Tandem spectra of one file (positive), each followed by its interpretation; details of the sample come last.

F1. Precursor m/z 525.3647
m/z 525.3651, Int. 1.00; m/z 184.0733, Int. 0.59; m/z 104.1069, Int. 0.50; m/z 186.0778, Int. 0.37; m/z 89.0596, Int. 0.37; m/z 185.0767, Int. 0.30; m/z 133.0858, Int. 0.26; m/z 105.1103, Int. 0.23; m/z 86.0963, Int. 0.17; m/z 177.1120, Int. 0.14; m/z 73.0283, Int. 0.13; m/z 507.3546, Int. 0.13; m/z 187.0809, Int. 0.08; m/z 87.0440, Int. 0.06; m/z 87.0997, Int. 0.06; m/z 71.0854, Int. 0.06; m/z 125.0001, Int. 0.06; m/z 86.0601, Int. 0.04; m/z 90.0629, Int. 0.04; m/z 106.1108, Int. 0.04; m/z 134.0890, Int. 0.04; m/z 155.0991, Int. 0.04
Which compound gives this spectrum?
Precursor loses H2O to 507.3546. Fragments with one fitting formula: 133.0858 C6H13O3+, 104.1069 C5H14NO+, 89.0596 C4H9O2+. Possible markers: 133.0858 (polyethylene glycol unit), 104.1069 (choline), 89.0596 (polyethylene glycol unit). tR 2.4 min. Energy setting: 35.

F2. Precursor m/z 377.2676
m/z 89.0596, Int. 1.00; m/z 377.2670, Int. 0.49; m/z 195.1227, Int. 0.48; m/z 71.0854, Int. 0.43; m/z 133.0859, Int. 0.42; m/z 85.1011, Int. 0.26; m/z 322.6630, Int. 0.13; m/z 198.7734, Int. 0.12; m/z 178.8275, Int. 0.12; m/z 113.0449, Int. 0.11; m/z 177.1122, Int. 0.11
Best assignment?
Fragments with one fitting formula: 133.0859 C6H13O3+, 89.0596 C4H9O2+, 71.0854 C5H11+. Possible markers: 133.0859 (polyethylene glycol unit), 89.0596 (polyethylene glycol unit). The spectrum may be mixed. tR 2.7 min. Energy setting: 35.

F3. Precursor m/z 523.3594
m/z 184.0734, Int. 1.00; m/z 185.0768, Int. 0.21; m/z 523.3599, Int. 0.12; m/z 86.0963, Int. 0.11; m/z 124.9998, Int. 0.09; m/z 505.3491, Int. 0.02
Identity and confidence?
The ion is C26H53NO7P+. The selected precursor is its M+1 isotope peak. tR 2.3 min. Energy setting: 35.

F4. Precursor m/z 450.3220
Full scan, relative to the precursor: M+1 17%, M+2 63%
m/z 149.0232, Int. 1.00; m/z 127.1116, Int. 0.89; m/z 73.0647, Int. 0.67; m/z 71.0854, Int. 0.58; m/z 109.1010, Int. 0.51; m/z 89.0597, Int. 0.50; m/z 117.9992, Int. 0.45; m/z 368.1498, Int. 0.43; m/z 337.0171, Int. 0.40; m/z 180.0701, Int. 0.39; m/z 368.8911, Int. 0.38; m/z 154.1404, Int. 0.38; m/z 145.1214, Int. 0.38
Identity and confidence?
Fragment formulas: 149.0232 C8H5O3+, 127.1116 C8H15O+, 73.0647 C4H9O+. Ion formula probably C26H44NO5+. tR 2.3 min. Energy setting: 35.

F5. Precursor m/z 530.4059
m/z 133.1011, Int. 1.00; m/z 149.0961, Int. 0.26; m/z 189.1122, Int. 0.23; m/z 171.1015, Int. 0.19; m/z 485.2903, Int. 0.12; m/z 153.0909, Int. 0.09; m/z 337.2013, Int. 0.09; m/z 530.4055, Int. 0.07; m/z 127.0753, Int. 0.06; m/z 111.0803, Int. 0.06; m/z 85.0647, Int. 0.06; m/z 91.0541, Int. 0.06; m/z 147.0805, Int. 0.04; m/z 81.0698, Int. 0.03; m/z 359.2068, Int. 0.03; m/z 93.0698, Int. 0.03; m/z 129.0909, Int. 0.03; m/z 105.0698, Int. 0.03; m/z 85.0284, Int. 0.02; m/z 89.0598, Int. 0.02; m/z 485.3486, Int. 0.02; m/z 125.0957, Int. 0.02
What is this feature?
Formula candidates: C29H56NO7+, score 0.81. If C29H56NO7+: fragments: 189.1122 C9H17O4+, 171.1015 C9H15O3+, 153.0909 C9H13O2+, 149.0961 C10H13O+, 133.1011 C10H13+, 127.0753 C7H11O2+. The spectrum may be mixed. tR 2.3 min. Energy setting: 35.

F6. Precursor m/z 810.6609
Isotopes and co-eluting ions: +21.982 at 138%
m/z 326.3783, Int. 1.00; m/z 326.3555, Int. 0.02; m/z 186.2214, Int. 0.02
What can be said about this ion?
Ion formula probably C51H88NO6+. This scan alone may not settle the call. tR 2.3 min. Energy setting: 35.

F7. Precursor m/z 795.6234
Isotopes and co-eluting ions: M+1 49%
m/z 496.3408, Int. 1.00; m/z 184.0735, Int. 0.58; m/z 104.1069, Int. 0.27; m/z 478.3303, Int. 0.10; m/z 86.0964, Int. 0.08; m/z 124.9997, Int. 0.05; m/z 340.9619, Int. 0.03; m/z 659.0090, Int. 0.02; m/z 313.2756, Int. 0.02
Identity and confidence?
Fragments with one fitting formula: 104.1069 C5H14NO+, 86.0964 C5H12N+. Possible markers: 104.1069 (choline). tR 2.4 min. Energy setting: 35.

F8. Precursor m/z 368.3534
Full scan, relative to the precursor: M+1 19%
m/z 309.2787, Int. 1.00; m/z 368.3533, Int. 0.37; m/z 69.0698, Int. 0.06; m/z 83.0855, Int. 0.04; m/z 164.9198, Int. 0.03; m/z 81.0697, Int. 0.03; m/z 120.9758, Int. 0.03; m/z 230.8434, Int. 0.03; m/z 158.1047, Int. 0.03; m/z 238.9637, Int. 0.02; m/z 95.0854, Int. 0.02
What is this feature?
Precursor loses C3H9N to 309.2787. Assigned ions: 309.2787 C20H37O2+, 83.0855 C6H11+, 69.0698 C5H9+. Tentatively the lipid FA 18:1 ester of choline (C23H46NO2, [M]+). tR 2.6 min. Energy setting: 35.

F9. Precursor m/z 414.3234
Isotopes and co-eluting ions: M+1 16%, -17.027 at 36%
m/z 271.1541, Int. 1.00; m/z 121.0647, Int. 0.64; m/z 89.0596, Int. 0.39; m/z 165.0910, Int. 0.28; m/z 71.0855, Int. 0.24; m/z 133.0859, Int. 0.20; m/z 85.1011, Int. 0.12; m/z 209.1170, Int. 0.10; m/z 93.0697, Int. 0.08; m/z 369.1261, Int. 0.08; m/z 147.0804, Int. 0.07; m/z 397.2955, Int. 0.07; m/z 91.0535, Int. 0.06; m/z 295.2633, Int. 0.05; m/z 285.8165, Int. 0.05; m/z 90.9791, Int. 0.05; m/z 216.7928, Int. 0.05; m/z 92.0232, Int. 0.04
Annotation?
Fragments: 271.1541 C14H23O5+, 121.0647 C8H9O+. C23H44NO5+; most likely C23H40O5 as [M+NH4]+. No structure assigned. tR 2.3 min. Energy setting: 35.
Structure candidates for C23H40O5 [M+NH4]+, most likely first: CCCCCCC(C)(C)c1ccc(OCCOCCOCCOCCO)cc1: 0.30 | other: 0.70

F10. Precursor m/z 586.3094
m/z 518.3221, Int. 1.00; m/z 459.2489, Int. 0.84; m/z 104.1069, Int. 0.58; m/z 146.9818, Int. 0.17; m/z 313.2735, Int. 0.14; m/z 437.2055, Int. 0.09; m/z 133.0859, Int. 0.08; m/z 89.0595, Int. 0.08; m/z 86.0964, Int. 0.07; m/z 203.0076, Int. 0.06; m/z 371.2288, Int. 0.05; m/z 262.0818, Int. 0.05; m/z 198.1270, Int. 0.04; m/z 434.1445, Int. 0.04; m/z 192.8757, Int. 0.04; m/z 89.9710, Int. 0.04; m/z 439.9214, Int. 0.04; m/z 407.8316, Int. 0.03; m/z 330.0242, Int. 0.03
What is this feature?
Fragments with one fitting formula: 133.0859 C6H13O3+, 104.1069 C5H14NO+, 89.0595 C4H9O2+. Possible markers: 104.1069 (choline). tR 2.4 min. Energy setting: 35.

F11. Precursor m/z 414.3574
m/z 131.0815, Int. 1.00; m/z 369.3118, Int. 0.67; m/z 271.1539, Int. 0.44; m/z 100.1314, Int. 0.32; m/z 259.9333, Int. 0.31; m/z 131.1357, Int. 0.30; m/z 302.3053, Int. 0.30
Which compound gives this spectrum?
Ion formula probably C24H48NO4+. This scan alone may not settle the call. Much of the strong signal is not assigned to this ion. tR 2.7 min. Energy setting: 35.

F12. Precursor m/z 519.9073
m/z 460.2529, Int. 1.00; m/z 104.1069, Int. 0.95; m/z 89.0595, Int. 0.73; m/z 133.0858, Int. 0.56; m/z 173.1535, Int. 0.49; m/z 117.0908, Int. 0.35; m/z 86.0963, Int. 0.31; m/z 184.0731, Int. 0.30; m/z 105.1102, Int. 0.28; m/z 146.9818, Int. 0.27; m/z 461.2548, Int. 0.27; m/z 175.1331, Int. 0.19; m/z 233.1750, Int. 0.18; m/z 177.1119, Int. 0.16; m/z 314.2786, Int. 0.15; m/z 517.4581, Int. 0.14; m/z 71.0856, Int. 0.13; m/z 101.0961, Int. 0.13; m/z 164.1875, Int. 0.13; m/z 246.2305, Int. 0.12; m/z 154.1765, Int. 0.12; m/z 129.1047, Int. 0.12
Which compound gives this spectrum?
Fragments with one fitting formula: 133.0858 C6H13O3+, 104.1069 C5H14NO+, 89.0595 C4H9O2+. Possible markers: 133.0858 (polyethylene glycol unit), 104.1069 (choline), 89.0595 (polyethylene glycol unit). The spectrum may be mixed. tR 2.5 min. Energy setting: 35.

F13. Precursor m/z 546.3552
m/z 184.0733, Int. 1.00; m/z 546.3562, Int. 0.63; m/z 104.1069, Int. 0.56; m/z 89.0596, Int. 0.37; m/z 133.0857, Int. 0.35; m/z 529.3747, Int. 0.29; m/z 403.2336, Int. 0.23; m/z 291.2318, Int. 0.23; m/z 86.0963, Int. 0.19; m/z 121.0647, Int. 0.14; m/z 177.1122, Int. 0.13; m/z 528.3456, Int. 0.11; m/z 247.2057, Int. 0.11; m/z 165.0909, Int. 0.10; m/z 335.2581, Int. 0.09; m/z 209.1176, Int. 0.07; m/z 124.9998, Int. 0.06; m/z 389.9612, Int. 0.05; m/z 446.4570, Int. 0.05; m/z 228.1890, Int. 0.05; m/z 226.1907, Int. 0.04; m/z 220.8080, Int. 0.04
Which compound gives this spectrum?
Fragment formulas: 291.2318 C19H31O2+, 184.0733 C5H15NO4P+, 104.1069 C5H14NO+. C28H53NO7P+; most likely C28H52NO7P as [M+H]+. No structure assigned. The spectrum may be mixed. tR 2.3 min. Energy setting: 35.

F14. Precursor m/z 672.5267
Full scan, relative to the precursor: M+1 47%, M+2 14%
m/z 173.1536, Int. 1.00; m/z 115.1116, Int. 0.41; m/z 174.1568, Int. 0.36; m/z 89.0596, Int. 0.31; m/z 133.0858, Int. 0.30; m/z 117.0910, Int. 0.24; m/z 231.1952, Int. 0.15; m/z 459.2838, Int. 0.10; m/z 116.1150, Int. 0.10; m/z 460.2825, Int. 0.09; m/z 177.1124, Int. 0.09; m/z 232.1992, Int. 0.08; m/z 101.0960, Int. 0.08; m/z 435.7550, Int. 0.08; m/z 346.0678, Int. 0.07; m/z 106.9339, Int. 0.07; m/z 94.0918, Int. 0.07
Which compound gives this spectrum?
Ion formula probably C34H74NO11+. This scan alone may not settle the call. tR 2.2 min. Energy setting: 35.

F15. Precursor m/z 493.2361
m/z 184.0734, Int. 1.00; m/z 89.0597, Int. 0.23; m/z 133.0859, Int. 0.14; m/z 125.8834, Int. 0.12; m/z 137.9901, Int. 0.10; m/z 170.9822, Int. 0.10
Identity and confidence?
Fragments with one fitting formula: 133.0859 C6H13O3+, 89.0597 C4H9O2+. Possible markers: 89.0597 (polyethylene glycol unit). tR 2.4 min. Energy setting: 35.

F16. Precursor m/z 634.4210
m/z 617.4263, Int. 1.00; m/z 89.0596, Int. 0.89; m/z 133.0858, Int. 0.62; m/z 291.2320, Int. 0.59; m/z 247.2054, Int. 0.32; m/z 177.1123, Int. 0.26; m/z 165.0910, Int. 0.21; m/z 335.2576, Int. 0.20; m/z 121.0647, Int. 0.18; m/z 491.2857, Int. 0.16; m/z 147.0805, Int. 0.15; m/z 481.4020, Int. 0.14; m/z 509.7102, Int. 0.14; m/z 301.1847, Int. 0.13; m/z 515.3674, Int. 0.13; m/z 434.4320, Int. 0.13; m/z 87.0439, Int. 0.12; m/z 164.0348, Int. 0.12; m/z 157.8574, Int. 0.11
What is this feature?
Fragments with one fitting formula: 133.0858 C6H13O3+, 121.0647 C8H9O+, 89.0596 C4H9O2+. Possible markers: 133.0858 (polyethylene glycol unit), 89.0596 (polyethylene glycol unit). The spectrum may be mixed. tR 2.3 min. Energy setting: 35.

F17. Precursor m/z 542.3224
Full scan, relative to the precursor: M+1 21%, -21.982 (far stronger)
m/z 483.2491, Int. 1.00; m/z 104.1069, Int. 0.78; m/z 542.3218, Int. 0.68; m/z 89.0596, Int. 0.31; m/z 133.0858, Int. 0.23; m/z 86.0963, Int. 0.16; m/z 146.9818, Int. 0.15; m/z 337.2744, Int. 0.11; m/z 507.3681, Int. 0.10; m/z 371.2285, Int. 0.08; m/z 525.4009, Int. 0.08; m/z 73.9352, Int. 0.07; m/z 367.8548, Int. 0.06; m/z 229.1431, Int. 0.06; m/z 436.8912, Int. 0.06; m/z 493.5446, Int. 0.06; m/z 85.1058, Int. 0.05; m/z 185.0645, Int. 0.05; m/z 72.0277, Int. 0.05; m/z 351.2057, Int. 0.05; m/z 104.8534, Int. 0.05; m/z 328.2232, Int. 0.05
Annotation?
Precursor loses C3H9N to 483.2491. Main product ions: 483.2491 C23H41NaO7P+, 104.1069 C5H14NO+. Likely the lipid LPC 18:2 (C26H50NO7P, [M+Na]+). tR 2.2 min. Energy setting: 35.

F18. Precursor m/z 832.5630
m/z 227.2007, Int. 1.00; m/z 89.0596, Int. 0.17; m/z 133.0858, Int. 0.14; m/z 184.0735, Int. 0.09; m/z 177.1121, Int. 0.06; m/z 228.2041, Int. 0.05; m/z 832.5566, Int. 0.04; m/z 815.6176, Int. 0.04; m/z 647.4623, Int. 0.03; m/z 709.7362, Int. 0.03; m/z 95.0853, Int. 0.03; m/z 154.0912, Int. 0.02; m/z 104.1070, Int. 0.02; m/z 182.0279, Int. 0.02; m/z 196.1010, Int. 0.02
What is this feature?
Ion formula probably C40H82NO16+. This spectrum alone may not be enough to confirm it. The spectrum may be mixed. tR 2.5 min. Energy setting: 35.
Structure candidates for C40H78O16 [M+NH4]+, most likely first: CCCCCCCCCCCCCC(=O)OCCOCCOCCOCCOCCOCCOCCOCCOCCOCCOCCOCCOCC(=O)O (in silico): 0.13 | other: 0.87

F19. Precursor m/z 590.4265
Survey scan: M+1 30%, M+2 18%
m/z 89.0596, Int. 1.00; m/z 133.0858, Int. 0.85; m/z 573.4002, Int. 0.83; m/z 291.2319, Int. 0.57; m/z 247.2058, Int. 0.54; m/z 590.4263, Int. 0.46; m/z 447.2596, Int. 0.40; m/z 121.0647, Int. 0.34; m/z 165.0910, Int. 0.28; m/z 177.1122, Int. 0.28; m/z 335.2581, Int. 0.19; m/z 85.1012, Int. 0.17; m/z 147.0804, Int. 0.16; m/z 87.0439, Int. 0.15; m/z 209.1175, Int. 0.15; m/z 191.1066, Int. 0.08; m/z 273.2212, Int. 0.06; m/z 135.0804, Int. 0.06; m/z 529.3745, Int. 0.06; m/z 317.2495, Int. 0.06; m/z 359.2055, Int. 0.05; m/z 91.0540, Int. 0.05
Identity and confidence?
Precursor loses NH3 to 573.4002. Peaks explained: 573.4002 C31H57O9+, 291.2319 C19H31O2+, 247.2058 C17H27O+. Tentatively CCCCCCCCCc1ccc(OCCOCCOCCOCCOCCOCCOCCOCCO)cc1 or a related isomer (C31H56O9, [M+NH4]+). tR 2.3 min. Energy setting: 35.
Structure candidates for C31H56O9 [M+NH4]+, most likely first: CCCCCCCCCc1ccc(OCCOCCOCCOCCOCCOCCOCCOCCO)cc1: 0.42 | CCCCCCC(C)(C)c1ccc(OCCOCCOCCOCCOCCOCCOCCOCCO)cc1: 0.07 | CCC(C)CCC(CC)c1ccc(OCCOCCOCCOCCOCCOCCOCCOCCO)cc1: 0.03 | other: 0.48

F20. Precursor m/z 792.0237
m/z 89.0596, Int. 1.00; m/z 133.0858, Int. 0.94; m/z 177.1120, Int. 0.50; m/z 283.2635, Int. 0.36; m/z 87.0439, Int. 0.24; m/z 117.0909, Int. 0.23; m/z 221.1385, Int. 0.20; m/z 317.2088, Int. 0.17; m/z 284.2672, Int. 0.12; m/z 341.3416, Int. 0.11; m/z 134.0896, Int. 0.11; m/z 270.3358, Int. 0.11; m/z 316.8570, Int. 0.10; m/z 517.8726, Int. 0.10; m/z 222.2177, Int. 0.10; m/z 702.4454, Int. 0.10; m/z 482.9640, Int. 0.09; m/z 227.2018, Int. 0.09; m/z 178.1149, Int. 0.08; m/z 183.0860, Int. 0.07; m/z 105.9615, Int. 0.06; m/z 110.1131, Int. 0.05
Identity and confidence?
Fragments with one fitting formula: 133.0858 C6H13O3+, 89.0596 C4H9O2+, 87.0439 C4H7O2+. Possible markers: 133.0858 (polyethylene glycol unit), 89.0596 (polyethylene glycol unit). The spectrum may be mixed. tR 2.2 min. Energy setting: 35.

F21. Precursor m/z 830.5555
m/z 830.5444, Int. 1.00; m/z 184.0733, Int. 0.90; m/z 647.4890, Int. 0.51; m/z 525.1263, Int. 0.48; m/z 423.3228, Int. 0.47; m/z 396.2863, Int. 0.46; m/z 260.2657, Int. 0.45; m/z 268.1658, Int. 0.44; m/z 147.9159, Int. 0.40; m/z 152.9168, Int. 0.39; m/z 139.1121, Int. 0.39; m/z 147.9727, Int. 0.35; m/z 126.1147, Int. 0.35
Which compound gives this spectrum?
Ion formula probably C42H82NNaO11P+. This ion alone may not settle the call. tR 2.5 min. Energy setting: 35.

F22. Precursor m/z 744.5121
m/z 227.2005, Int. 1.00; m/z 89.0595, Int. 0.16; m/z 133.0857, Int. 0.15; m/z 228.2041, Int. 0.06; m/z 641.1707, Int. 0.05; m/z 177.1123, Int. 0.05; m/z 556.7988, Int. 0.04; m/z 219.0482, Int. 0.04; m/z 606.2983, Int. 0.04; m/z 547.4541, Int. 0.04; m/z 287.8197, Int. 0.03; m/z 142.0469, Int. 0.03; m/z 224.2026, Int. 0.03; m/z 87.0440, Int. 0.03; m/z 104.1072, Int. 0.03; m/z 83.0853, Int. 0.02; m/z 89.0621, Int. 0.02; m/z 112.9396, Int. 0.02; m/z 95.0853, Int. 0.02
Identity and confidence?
Fragments: 227.2005 C14H27O2+, 177.1123 C8H17O4+, 133.0857 C6H13O3+, 89.0595 C4H9O2+. Tentatively CCCCCCCCCCCC(=O)OCCOCCOCCOCCOCCOCCOCCOCCOCCOCCOCCOC(C)=O or a related isomer (C36H70O14, [M+NH4]+). The spectrum may be mixed. tR 2.6 min. Energy setting: 35.
Structure candidates for C36H70O14 [M+NH4]+, most likely first: CCCCCCCCCCCC(=O)OCCOCCOCCOCCOCCOCCOCCOCCOCCOCCOCCOC(C)=O: 0.69 | other: 0.31

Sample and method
Organism: Homo sapiens
MS platform: Obitrap ID-X Tribrid
Method: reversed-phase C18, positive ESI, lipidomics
Material: tibial bone
Clinical group: deceased body donor
Decomposition stage: Fresh
Time: 2-10 days (fresh, pre-placement)
Project: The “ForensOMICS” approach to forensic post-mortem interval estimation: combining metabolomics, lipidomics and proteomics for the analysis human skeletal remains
